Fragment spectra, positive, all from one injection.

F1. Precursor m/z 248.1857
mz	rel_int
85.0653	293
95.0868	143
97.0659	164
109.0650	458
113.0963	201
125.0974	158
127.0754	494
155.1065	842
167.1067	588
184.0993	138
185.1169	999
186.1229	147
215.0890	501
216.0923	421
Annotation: Likely formula C12H22O4 ([M+NH4]+, ion C12H26NO4+). RT 0.8 min.

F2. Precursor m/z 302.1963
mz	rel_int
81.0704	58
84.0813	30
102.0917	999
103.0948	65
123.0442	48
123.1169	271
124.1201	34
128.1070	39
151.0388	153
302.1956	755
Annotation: Likely CC1(C)CC(OC(=O)CCC(=O)O)CC(C)(C)N1CCO (C15H27NO5, [M+H]+). RT 0.8 min.
Candidates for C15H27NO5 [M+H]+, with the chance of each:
- CC1(C)CC(OC(=O)CCC(=O)O)CC(C)(C)N1CCO (0.71)
- other (0.29)

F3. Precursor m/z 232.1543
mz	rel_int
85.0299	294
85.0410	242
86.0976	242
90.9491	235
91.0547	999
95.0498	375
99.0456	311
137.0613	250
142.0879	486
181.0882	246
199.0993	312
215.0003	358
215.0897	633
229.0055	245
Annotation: Ion formula C11H22NO4+; adduct and structure open. A better scan would help confirm this. Much of the strong signal is not assigned to this ion. RT 0.9 min.

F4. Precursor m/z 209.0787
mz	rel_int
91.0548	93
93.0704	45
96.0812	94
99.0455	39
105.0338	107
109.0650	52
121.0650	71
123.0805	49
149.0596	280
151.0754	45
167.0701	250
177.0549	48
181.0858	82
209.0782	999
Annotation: Likely formula C9H14O4 ([M+Na]+, ion C9H14NaO4+). This ion alone may not settle the call. RT 0.9 min.

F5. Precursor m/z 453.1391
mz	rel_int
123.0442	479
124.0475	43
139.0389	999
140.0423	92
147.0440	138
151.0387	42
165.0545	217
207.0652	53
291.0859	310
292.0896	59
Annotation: Tentatively Catechin 7-O-glucopyranoside, OCC1OC(Oc2cc(O)c3c(c2)OC(c2ccc(O)c(O)c2)C(O)C3)C(O)C(O)C1O or a related isomer (C21H24O11, [M+H]+). Likely class: Flavonoids. RT 0.9 min.
Candidates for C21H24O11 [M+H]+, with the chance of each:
- Catechin 7-O-glucopyranoside, OCC1OC(Oc2cc(O)c3c(c2)OC(c2ccc(O)c(O)c2)C(O)C3)C(O)C(O)C1O (0.50)
- Catechin-5-O-glucoside, OCC1OC(Oc2cc(O)cc3c2CC(O)C(c2ccc(O)c(O)c2)O3)C(O)C(O)C1O (0.17)
- Catechin 4'-O-glucopyranoside, OCC1OC(Oc2ccc(C3Oc4cc(O)cc(O)c4CC3O)cc2O)C(O)C(O)C1O (0.07)
- Catechin 3'-glucoside, OCC1OC(Oc2cc(C3Oc4cc(O)cc(O)c4CC3O)ccc2O)C(O)C(O)C1O (0.05)
- other (0.21)

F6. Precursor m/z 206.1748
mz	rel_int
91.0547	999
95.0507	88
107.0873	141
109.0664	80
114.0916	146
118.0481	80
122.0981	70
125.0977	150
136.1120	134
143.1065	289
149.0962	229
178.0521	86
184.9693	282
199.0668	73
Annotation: Ion formula probably C10H24NO3+. RT 1.0 min.

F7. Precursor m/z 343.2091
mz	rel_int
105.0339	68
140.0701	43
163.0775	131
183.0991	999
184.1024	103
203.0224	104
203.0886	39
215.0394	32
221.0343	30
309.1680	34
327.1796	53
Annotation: Ion formula probably C16H32NaO6+. RT 1.0 min.

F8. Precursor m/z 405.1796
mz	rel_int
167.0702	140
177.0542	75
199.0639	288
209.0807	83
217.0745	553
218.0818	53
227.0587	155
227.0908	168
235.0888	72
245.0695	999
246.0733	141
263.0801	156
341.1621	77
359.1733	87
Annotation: Candidate ion formulas, none certain: C16H29N4O6S+, score 0.18. RT 1.0 min.

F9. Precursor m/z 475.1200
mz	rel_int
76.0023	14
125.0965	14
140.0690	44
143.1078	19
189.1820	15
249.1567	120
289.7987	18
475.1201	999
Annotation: Ion formula C21H24NaO11+; adduct and structure open. This ion alone may not settle the call. RT 1.0 min.

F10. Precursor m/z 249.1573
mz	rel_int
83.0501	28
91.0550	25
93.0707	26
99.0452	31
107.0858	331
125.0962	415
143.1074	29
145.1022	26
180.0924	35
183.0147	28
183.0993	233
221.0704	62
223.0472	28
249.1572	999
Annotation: Ion formula C12H22N2NaO2+; adduct and structure open. A better scan would help confirm this. RT 1.0 min.
Candidates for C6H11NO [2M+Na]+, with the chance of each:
- N-Formylpiperidine, O=CN1CCCCC1 (0.09)
- 3-(2-methylpropyl)aziridin-2-one, CC(C)CC1NC1=O (0.03)
- other (0.88)

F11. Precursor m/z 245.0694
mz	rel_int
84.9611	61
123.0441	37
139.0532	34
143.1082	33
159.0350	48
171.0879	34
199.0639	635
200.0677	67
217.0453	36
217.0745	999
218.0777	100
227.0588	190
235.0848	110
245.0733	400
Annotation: Reads as metal adduct ion. RT 1.0 min.

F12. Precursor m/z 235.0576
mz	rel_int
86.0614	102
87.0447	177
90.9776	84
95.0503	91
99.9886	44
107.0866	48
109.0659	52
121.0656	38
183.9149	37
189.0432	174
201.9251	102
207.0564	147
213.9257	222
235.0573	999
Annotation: Ion formula probably C10H12NaO5+. A better scan would help confirm this. RT 1.0 min.

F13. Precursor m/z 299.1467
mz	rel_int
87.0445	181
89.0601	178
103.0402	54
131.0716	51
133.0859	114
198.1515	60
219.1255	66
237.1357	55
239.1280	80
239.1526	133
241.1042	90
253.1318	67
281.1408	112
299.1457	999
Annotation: Ion formula probably C13H24NaO6+. A better scan would help confirm this. RT 1.0 min.

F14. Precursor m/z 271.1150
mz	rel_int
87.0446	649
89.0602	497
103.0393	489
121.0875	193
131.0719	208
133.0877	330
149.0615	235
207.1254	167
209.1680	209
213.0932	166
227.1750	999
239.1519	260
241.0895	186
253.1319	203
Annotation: Low-mass fragments fit 103.0393 C4H7O3+, 89.0602 C4H9O2+, 87.0446 C4H7O2+. Possible markers: 89.0602 (polyethylene glycol unit). RT 1.0 min.

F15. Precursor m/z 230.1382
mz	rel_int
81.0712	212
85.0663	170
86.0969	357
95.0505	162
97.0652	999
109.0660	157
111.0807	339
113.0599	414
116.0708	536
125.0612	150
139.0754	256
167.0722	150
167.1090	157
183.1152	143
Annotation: Ion formula C11H20NO4+; adduct and structure open. A better scan would help confirm this. RT 1.1 min.

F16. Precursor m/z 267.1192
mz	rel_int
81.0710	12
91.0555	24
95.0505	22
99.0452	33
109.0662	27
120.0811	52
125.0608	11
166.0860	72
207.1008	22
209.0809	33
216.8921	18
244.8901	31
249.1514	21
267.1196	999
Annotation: Unknown. RT 1.1 min.

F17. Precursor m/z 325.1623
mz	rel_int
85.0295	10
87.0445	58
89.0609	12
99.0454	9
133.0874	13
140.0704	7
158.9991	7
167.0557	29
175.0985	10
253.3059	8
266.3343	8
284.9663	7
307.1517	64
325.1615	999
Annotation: Ion formula probably C15H26NaO6+. This spectrum alone may not be enough to confirm it. RT 1.1 min.

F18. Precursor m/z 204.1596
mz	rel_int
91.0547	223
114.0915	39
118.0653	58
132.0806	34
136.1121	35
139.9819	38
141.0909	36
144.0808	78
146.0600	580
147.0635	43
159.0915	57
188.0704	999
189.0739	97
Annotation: Ion formula probably C10H22NO3+. This spectrum alone may not be enough to confirm it. Much of the strong signal is not assigned to this ion. RT 1.2 min.

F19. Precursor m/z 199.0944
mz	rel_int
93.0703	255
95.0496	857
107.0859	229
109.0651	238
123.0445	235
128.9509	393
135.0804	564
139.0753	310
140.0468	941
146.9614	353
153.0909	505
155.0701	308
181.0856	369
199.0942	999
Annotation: Ion formula probably C8H16NaO4+. This ion alone may not settle the call. RT 1.2 min.

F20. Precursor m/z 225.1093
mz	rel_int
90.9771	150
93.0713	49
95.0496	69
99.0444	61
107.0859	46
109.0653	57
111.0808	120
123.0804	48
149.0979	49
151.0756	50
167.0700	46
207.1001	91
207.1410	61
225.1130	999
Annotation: Precursor loses H2O to 207.1001. Low-mass fragments fit 151.0756 C9H11O2+, 111.0808 C7H11O+, 99.0444 C5H7O2+. RT 1.2 min.

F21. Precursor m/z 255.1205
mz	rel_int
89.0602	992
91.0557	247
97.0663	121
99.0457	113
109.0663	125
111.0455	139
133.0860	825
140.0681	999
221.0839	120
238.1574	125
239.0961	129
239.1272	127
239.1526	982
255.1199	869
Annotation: Low-mass fragments fit 133.0860 C6H13O3+, 89.0602 C4H9O2+. Possible markers: 133.0860 (polyethylene glycol unit), 89.0602 (polyethylene glycol unit). RT 1.2 min.

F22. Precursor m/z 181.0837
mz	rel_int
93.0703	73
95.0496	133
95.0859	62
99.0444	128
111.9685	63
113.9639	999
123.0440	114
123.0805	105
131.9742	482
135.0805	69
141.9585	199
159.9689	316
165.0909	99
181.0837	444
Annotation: Ion formula C8H14NaO3+; adduct and structure open. This ion alone may not settle the call. Much of the strong signal is not assigned to this ion. RT 1.3 min.

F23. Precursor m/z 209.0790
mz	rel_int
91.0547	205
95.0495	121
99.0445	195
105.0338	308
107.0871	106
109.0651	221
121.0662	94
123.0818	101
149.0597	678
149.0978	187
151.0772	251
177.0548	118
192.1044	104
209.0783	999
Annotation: Low-mass fragments fit 109.0651 C7H9O+, 99.0445 C5H7O2+, 95.0495 C6H7O+. RT 1.3 min.

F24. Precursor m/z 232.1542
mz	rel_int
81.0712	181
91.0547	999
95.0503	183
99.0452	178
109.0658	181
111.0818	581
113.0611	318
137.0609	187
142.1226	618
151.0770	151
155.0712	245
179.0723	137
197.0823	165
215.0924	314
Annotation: Ion formula C11H22NO4+; adduct and structure open. RT 1.3 min.

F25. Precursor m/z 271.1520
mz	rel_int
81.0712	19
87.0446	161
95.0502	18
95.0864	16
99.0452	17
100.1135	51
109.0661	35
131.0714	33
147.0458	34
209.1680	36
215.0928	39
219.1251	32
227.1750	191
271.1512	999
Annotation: Reads as inorganic or metal-containing ion. A better scan would help confirm this. RT 1.3 min.

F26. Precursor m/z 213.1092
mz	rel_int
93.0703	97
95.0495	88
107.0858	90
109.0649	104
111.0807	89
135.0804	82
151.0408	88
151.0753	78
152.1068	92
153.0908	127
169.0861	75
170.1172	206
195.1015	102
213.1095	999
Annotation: Unassigned. RT 1.4 min.

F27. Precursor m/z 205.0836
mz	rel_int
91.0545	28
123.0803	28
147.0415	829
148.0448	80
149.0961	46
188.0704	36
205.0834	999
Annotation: Ion formula probably C10H14NaO3+. RT 1.4 min.

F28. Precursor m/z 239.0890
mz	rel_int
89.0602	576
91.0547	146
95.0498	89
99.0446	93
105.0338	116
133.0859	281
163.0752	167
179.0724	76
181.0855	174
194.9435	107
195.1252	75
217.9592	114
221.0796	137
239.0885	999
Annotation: Likely formula C10H16O5 ([M+Na]+, ion C10H16NaO5+). A better scan would help confirm this. RT 1.4 min.

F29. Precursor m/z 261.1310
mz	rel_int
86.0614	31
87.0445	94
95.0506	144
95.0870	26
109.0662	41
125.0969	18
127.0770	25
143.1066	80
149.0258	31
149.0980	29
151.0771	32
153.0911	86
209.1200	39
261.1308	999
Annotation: Ion formula C10H22NaO6+; adduct and structure open. This ion alone may not settle the call. RT 1.4 min.

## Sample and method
Source given for the study: drinking fountain
Mass spectrometer: Q Exactive
Preparation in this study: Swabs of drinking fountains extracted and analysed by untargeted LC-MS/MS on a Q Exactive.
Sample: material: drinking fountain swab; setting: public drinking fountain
Dataset: Wide MS Course Human Habitat Group 5
Keywords: Metabolomics, Meta-metabolimcs
Repository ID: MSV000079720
